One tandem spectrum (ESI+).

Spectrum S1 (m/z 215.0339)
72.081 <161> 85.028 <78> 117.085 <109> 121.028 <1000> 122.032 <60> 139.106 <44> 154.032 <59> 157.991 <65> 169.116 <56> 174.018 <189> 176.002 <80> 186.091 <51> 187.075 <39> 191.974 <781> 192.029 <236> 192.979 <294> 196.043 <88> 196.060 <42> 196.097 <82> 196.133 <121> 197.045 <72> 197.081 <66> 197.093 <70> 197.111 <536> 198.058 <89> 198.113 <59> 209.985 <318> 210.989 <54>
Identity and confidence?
Best ion formula, uncertain: C12H7O4+. Some main peaks are unassigned, so the spectrum may be mixed. Energy setting: 35.
